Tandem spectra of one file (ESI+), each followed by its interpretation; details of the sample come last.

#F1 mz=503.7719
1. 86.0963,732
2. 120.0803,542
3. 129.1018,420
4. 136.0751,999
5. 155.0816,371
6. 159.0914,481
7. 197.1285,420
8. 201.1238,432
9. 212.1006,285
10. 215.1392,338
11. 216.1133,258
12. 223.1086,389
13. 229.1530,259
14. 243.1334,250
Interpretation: By mass alone: 159.0914 C10H11N2+, 155.0816 C7H11N2O2+, 136.0751 C8H10NO+, 86.0963 C5H12N+. Possible markers: 159.0914 (tryptophan immonium), 136.0751 (tyrosine immonium), 86.0963 (leucine or isoleucine immonium). No confident formula. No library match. It comes off at 198 s.

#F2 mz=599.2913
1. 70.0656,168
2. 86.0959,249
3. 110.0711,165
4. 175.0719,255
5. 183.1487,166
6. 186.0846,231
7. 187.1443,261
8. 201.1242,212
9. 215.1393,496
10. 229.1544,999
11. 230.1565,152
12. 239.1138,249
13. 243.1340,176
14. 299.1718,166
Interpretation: By mass alone: 110.0711 C5H8N3+, 86.0959 C5H12N+, 70.0656 C4H8N+. Possible markers: 110.0711 (histidine immonium), 86.0959 (leucine or isoleucine immonium), 70.0656 (proline immonium). No confident formula. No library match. It comes off at 193 s.

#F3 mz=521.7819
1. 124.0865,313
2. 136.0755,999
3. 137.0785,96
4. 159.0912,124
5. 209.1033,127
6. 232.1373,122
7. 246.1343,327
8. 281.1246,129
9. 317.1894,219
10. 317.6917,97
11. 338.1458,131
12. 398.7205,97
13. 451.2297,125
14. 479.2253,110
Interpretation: By mass alone: 159.0912 C10H11N2+, 136.0755 C8H10NO+, 124.0865 C6H10N3+. Possible markers: 136.0755 (tyrosine immonium). No confident formula. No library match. It comes off at 194 s.

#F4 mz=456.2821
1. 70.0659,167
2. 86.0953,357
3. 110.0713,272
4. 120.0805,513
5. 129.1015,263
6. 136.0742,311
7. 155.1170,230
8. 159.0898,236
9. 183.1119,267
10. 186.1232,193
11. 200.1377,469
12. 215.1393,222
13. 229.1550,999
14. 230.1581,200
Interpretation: Ion C21H38N5O6+, likely [M+H]+ of C21H37N5O6; structure open. Estimated probability 0.87. It comes off at 197 s.
Peak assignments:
  229.1550: C11H21N2O3+
  215.1393: C10H19N2O3+
  186.1232: C8H16N3O2+
  183.1119: C9H15N2O2+
  155.1170: C8H15N2O+
  136.0742: C6H8N4+•
  110.0713: C5H8N3+
  86.0953: C5H12N+
  70.0659: C4H8N+

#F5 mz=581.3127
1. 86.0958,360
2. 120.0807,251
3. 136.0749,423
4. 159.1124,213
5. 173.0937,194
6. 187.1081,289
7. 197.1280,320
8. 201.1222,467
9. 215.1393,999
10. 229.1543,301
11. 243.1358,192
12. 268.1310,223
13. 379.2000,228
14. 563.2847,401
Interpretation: By mass alone: 159.1124 C7H15N2O2+, 86.0958 C5H12N+. Possible markers: 86.0958 (leucine or isoleucine immonium). No confident formula. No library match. It comes off at 196 s.

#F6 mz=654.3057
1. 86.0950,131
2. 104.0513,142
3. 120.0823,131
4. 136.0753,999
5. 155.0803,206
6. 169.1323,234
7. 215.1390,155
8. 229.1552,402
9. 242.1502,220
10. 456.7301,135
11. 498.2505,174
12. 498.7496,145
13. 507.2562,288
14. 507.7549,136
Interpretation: By mass alone: 136.0753 C8H10NO+. Possible markers: 136.0753 (tyrosine immonium). No confident formula. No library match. It comes off at 204 s.

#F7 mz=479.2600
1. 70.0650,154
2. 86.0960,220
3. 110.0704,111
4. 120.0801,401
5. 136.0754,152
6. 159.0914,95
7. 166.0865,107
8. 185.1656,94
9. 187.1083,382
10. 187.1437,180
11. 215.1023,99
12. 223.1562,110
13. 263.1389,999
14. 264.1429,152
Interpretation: By mass alone: 166.0865 C9H12NO2+, 159.0914 C10H11N2+, 136.0754 C8H10NO+, 86.0960 C5H12N+, 70.0650 C4H8N+. Possible markers: 136.0754 (tyrosine immonium), 86.0960 (leucine or isoleucine immonium), 70.0650 (proline immonium). No confident formula. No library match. It comes off at 198 s.

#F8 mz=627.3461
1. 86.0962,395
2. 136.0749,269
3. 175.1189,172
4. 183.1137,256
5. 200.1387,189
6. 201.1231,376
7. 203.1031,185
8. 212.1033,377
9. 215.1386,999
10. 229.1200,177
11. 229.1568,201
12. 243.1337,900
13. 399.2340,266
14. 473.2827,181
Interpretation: By mass alone: 86.0962 C5H12N+. Possible markers: 86.0962 (leucine or isoleucine immonium). No confident formula. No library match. It comes off at 197 s.

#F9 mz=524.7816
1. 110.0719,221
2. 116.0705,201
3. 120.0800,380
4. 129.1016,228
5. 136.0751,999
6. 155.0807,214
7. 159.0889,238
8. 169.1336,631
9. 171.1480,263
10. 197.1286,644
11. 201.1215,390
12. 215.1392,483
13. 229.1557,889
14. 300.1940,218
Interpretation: By mass alone: 169.1336 C9H17N2O+, 136.0751 C8H10NO+, 116.0705 C5H10NO2+. Possible markers: 136.0751 (tyrosine immonium). No confident formula. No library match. It comes off at 206 s.

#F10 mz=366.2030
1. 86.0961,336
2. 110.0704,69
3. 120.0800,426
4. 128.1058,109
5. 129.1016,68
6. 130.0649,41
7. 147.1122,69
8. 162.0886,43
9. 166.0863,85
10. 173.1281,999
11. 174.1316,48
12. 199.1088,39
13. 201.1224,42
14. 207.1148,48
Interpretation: [M+H]+ of C18H27N3O5; a weak lead is Ser-Leu-Phe, CC(C)CC(NC(=O)C(N)CO)C(=O)NC(Cc1ccccc1)C(=O)O or something close to it. Estimated probability 0.52. It comes off at 201 s.
Peak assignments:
  201.1224: C9H17N2O3+
  173.1281: C8H17N2O2+
  166.0863: C9H12NO2+
  147.1122: C6H15N2O2+
  130.0649: C9H8N+
  128.1058: C7H14NO+
  110.0704: C5H8N3+
  86.0961: C5H12N+
Ranked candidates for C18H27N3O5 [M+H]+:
  26% Ser-Leu-Phe, CC(C)CC(NC(=O)C(N)CO)C(=O)NC(Cc1ccccc1)C(=O)O
  7% Ser-Ile-Phe, CCC(C)C(NC(=O)C(N)CO)C(=O)NC(Cc1ccccc1)C(=O)O
  67% something else

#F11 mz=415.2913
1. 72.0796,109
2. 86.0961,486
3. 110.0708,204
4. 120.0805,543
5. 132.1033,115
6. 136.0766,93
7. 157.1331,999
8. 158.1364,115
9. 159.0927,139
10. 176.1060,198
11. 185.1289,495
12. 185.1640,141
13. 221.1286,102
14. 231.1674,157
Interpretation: Ion formula probably C20H39N4O5+. Estimated probability 0.68. It comes off at 210 s.
Peak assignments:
  221.1286: C12H17N2O2+
  185.1640: C10H21N2O+
  185.1289: C9H17N2O2+
  176.1060: C11H14NO+
  157.1331: C8H17N2O+
  110.0708: C5H8N3+
  86.0961: C5H12N+
  72.0796: C4H10N+

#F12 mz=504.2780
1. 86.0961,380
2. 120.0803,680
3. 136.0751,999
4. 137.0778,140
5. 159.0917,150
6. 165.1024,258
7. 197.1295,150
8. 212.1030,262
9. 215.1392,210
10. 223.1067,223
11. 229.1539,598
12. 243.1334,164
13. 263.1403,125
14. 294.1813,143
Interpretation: By mass alone: 165.1024 C9H13N2O+, 159.0917 C10H11N2+, 86.0961 C5H12N+. Possible markers: 159.0917 (tryptophan immonium), 86.0961 (leucine or isoleucine immonium). No confident formula. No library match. It comes off at 196 s.

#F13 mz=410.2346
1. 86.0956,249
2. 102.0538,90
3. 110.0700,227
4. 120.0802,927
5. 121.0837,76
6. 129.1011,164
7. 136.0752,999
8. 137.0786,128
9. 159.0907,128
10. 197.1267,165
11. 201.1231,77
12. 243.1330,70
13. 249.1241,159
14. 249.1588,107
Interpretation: By mass alone: 159.0907 C10H11N2+, 136.0752 C8H10NO+, 86.0956 C5H12N+. Possible markers: 136.0752 (tyrosine immonium), 86.0956 (leucine or isoleucine immonium). No confident formula. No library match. It comes off at 205 s.

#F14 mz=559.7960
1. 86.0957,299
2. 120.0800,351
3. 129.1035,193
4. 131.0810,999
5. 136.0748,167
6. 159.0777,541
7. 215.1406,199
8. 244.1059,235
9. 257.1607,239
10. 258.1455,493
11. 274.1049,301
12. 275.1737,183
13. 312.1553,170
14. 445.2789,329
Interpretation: By mass alone: 131.0810 C5H11N2O2+, 86.0957 C5H12N+. Possible markers: 86.0957 (leucine or isoleucine immonium). No confident formula. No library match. It comes off at 207 s.

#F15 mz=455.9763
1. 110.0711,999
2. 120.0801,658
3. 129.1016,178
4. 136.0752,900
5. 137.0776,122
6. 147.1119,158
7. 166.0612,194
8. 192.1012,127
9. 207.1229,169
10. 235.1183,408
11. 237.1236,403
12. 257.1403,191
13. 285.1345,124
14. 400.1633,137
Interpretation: By mass alone: 147.1119 C6H15N2O2+, 136.0752 C8H10NO+, 110.0711 C5H8N3+. Possible markers: 136.0752 (tyrosine immonium), 110.0711 (histidine immonium). No confident formula. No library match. It comes off at 211 s.

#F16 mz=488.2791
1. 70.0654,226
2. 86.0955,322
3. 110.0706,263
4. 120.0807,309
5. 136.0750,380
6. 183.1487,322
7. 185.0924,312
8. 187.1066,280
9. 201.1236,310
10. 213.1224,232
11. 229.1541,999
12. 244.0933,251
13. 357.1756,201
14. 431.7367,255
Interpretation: By mass alone: 110.0706 C5H8N3+, 70.0654 C4H8N+. Possible markers: 110.0706 (histidine immonium), 70.0654 (proline immonium). Candidate ion formulas, none certain: C23H42N3O6S+ 0.09. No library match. It comes off at 200 s.

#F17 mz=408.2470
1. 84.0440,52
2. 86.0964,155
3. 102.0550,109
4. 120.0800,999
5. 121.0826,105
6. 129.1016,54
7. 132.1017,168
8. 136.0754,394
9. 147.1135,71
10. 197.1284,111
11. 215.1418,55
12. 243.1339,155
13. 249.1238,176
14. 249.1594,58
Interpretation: By mass alone: 136.0754 C8H10NO+, 132.1017 C6H14NO2+, 102.0550 C4H8NO2+, 86.0964 C5H12N+, 84.0440 C4H6NO+. Possible markers: 136.0754 (tyrosine immonium), 86.0964 (leucine or isoleucine immonium). No confident formula. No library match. It comes off at 208 s.

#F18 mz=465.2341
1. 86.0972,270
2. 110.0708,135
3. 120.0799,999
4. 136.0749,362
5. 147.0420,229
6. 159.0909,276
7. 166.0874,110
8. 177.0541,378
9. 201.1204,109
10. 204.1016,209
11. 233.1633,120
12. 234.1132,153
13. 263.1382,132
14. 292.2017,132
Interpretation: Ion C22H33N4O7+, likely [M+H]+ of C22H32N4O7; structure open. A better scan would help confirm this. Estimated probability 0.85. It comes off at 203 s.
Peak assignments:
  292.2017: C16H26N3O2+
  263.1382: C14H19N2O3+
  204.1016: C12H14NO2+
  177.0541: C10H9O3+
  159.0909: C10H11N2+
  147.0420: C7H5N3O+•
  136.0749: C8H10NO+
  110.0708: C5H8N3+
  86.0972: C5H12N+
Ranked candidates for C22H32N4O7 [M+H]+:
  11% CC(C)CC(NC(=O)C(C)N)C(=O)NC(CC(=O)O)C(=O)NC(Cc1ccccc1)C(=O)O (in silico)
  3% CCC(C)C(NC(=O)C(C)N)C(=O)NC(CC(=O)O)C(=O)NC(Cc1ccccc1)C(=O)O (in silico)
  86% something else

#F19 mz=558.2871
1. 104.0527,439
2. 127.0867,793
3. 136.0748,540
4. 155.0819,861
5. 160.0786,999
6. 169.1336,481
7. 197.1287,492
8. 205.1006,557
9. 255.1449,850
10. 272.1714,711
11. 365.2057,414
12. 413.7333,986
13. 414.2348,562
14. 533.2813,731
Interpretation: Ion formula probably C23H40N7O9+. The call may need more than this one scan. Estimated probability 0.51. It comes off at 200 s.
Peak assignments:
  533.2813: C21H39N7O9+•
  414.2348: C18H32N5O6+
  365.2057: C19H29N2O5+
  272.1714: C11H22N5O3+
  255.1449: C11H19N4O3+
  205.1006: C16H13+
  197.1287: C10H17N2O2+
  169.1336: C9H17N2O+
  155.0819: C7H11N2O2+
  136.0748: C8H10NO+
  127.0867: C6H11N2O+

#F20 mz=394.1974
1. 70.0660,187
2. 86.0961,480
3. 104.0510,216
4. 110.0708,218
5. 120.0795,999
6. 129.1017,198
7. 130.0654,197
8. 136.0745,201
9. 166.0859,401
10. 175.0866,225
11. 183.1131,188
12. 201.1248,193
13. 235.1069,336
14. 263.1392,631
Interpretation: Ion C19H28N3O6+, likely [M+H]+ of C19H27N3O6; structure open. Estimated probability 0.89. It comes off at 195 s.
Peak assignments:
  263.1392: C14H19N2O3+
  235.1069: C12H15N2O3+
  201.1248: C12H15N3+•
  183.1131: C9H15N2O2+
  175.0866: C10H11N2O+
  166.0859: C9H12NO2+
  136.0745: C8H10NO+
  130.0654: C9H8N+
  110.0708: C5H8N3+
  86.0961: C5H12N+
Ranked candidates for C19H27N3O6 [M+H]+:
  20% Leu-Asp-Phe, CC(C)CC(N)C(=O)NC(CC(=O)O)C(=O)NC(Cc1ccccc1)C(=O)O
  12% Asp-Leu-Phe, CC(C)CC(NC(=O)C(N)CC(=O)O)C(=O)NC(Cc1ccccc1)C(=O)O
  10% Asp-Ile-Phe, CCC(C)C(NC(=O)C(N)CC(=O)O)C(=O)NC(Cc1ccccc1)C(=O)O
  4% Leu-Phe-Asp, CC(C)CC(N)C(=O)NC(Cc1ccccc1)C(=O)NC(CC(=O)O)C(=O)O
  4% Ile-Asp-Phe, CCC(C)C(N)C(=O)NC(CC(=O)O)C(=O)NC(Cc1ccccc1)C(=O)O
  50% something else

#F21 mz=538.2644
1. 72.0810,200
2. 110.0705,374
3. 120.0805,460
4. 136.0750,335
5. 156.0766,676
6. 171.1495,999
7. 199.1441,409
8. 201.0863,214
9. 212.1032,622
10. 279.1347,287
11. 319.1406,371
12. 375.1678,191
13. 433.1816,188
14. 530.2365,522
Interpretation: By mass alone: 171.1495 C9H19N2O+, 156.0766 C6H10N3O2+, 110.0705 C5H8N3+, 72.0810 C4H10N+. Possible markers: 110.0705 (histidine immonium). No confident formula. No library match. It comes off at 193 s.

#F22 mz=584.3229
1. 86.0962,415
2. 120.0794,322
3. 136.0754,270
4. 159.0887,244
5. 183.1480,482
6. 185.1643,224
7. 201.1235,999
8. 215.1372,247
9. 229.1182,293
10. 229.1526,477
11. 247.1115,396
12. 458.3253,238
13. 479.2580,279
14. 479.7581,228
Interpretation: By mass alone: 136.0754 C8H10NO+, 86.0962 C5H12N+. Possible markers: 136.0754 (tyrosine immonium), 86.0962 (leucine or isoleucine immonium). No confident formula. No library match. It comes off at 210 s.

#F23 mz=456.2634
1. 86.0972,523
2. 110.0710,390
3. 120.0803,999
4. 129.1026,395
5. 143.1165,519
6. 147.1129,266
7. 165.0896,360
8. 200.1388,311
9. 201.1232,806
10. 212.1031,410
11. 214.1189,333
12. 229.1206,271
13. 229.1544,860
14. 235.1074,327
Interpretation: By mass alone: 147.1129 C6H15N2O2+, 110.0710 C5H8N3+. Possible markers: 110.0710 (histidine immonium). No confident formula. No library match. It comes off at 204 s.

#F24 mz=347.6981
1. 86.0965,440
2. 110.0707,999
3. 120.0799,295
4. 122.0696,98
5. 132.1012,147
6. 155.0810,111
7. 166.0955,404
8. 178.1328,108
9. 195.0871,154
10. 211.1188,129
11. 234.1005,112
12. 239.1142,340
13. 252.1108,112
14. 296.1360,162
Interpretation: By mass alone: 110.0707 C5H8N3+, 86.0965 C5H12N+. Possible markers: 110.0707 (histidine immonium), 86.0965 (leucine or isoleucine immonium). No confident formula. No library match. It comes off at 192 s.

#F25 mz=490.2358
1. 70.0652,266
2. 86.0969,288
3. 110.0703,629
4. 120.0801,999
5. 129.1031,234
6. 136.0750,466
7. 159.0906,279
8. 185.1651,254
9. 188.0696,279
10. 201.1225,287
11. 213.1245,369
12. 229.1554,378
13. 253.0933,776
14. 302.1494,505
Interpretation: By mass alone: 86.0969 C5H12N+, 70.0652 C4H8N+. Possible markers: 86.0969 (leucine or isoleucine immonium), 70.0652 (proline immonium). No confident formula. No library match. It comes off at 206 s.

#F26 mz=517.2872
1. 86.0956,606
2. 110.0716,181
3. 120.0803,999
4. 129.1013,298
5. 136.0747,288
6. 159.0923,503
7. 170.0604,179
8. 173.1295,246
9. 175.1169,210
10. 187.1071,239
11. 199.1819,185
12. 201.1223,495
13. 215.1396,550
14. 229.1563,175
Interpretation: By mass alone: 86.0956 C5H12N+. Possible markers: 86.0956 (leucine or isoleucine immonium). No confident formula. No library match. It comes off at 202 s.

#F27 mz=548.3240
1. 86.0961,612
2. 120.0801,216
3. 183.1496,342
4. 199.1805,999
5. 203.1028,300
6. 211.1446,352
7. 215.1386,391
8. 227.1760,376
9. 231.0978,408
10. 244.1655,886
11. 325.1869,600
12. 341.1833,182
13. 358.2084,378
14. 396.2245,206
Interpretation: By mass alone: 86.0961 C5H12N+. Possible markers: 86.0961 (leucine or isoleucine immonium). No confident formula. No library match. It comes off at 194 s.

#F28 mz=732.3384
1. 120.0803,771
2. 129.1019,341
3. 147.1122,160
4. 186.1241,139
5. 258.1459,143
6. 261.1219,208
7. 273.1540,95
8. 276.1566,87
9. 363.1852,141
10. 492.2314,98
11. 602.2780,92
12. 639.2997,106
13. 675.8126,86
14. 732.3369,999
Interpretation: By mass alone: 147.1122 C6H15N2O2+. No confident formula. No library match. It comes off at 202 s.

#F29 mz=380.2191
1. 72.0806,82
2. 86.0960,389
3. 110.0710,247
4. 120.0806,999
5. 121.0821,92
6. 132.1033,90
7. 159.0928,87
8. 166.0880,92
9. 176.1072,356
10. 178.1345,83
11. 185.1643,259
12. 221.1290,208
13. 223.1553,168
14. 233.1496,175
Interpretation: [M+H]+ of C19H29N3O5; a weak lead is Phe-Leu-Thr, CC(C)CC(NC(=O)C(N)Cc1ccccc1)C(=O)NC(C(=O)O)C(C)O or something close to it. Estimated probability 0.52. It comes off at 203 s.
Peak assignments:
  233.1496: C10H21N2O4+
  223.1553: C13H21NO2+•
  221.1290: C12H17N2O2+
  185.1643: C10H21N2O+
  176.1072: C11H14NO+
  110.0710: C5H8N3+
  86.0960: C5H12N+
  72.0806: C4H10N+

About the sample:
Organism or sample type: Mus musculus
Instrument: impact
Study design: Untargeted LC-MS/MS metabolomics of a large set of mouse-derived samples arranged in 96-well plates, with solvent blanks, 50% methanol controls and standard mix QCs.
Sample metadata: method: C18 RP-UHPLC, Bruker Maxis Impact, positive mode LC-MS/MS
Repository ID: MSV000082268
